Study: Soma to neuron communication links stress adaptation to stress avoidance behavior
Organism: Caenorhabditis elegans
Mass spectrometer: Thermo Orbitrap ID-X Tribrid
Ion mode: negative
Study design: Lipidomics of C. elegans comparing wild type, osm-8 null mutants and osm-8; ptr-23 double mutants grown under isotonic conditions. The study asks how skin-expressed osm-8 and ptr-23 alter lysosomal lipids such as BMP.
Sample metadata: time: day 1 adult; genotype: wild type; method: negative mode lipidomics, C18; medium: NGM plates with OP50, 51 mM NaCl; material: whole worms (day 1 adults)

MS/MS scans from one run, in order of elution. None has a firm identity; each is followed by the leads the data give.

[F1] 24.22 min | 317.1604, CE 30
59.0139 (100, C2H3O2-), 94.0264 (26), 234.9775 (29), 235.9743 (56)
ID: Ion formula probably C15H25O7-. Another ion of the same compound would help confirm this. Estimated probability 0.56. The spectrum may be mixed.

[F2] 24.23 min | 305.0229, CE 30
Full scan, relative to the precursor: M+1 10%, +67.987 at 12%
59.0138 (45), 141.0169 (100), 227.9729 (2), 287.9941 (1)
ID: Likely salt cluster ion: C8H12O8Na3-. Estimated probability 0.97.

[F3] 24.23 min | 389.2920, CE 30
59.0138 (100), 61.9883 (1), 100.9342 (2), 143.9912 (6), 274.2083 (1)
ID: Tentative formulas, best first: C22H37N4O2- (63% of fragment height). The spectrum may be mixed.

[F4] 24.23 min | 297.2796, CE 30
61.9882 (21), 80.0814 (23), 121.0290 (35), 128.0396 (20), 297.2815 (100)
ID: The ion is C19H37O2-. The spectrum may be mixed.

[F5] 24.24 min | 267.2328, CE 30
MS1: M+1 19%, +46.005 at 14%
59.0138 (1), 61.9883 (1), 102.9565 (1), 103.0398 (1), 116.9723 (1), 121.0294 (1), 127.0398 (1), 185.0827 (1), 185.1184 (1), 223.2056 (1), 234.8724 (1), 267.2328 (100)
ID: Ion formula probably C17H31O2-.

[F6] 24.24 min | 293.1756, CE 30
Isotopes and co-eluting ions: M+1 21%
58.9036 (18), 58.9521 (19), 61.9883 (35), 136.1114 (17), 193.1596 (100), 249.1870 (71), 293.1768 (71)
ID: The ion is C17H25O4-. A better scan would help confirm this.

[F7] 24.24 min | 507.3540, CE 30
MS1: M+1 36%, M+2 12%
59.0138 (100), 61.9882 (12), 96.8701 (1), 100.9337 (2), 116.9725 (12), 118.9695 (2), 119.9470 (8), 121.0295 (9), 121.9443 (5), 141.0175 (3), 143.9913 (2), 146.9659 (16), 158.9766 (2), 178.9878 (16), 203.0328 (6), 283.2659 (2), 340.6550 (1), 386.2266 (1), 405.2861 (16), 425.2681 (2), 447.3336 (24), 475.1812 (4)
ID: Precursor loses C2H4O2 to 447.3336.

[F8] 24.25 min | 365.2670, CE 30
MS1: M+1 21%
59.0130 (9, C2H3O2-), 61.9875 (3), 118.9692 (9), 119.9468 (11), 141.0153 (1), 143.9917 (2), 201.0250 (2), 283.2641 (100, C18H35O2- (C2H3NaO2 lost)), 284.2671 (1), 306.9689 (4), 322.9640 (1), 365.2677 (15, C20H38NaO4- precursor)
ID: Ion formula probably C20H38NaO4-. Another ion of the same compound would help confirm this. Estimated probability 0.84.

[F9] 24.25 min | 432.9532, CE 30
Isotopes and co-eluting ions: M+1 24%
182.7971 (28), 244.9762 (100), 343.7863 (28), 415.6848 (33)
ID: Reads as inorganic or metal-containing ion. Estimated probability 0.65.

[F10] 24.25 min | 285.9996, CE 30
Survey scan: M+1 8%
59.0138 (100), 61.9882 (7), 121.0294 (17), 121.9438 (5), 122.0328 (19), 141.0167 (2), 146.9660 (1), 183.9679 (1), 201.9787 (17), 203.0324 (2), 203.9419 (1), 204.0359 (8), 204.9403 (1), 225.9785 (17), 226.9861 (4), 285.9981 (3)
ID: Precursor loses C2H4O2 to 225.9785. Tentative formulas, best first: C6H10ClN3O6P- (70% of fragment height); C5H10N3O7P2- (64% of fragment height).

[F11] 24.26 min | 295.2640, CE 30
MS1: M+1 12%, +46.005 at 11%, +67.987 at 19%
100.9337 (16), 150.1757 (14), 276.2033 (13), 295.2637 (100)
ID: Ion formula probably C19H35O2-. A better scan would help confirm this.

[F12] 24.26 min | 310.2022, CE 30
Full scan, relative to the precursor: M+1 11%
61.9884 (38), 98.0246 (100, C4H4NO2-), 266.2162 (24), 267.1050 (25)
ID: Ion formula probably C17H28NO4-. A better scan would help confirm this. Estimated probability 0.81.

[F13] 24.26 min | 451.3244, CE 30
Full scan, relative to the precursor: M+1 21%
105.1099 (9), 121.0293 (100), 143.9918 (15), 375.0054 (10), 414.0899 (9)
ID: Tentative formulas, best first: C27H47O3S- (43% of fragment height).

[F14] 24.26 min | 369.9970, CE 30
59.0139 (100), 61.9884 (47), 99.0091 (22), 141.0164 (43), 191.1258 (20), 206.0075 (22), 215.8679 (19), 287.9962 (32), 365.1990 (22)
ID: Likely magnesium adduct ion: MgC16H9NO6Cl-. Estimated probability 0.51. The spectrum may be mixed.

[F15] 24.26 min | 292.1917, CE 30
59.0138 (84, C2H3O2-), 61.9884 (100), 72.0761 (34), 102.1053 (32), 193.1604 (69, C13H21O- (C4H5NO2 lost)), 248.2032 (88)
ID: Ion formula probably C17H26NO3-. Another ion of the same compound would help confirm this. Estimated probability 0.79. The spectrum may be mixed.

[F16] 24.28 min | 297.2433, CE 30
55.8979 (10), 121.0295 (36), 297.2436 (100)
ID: The ion is C18H33O3-. A better scan would help confirm this. The spectrum may be mixed.
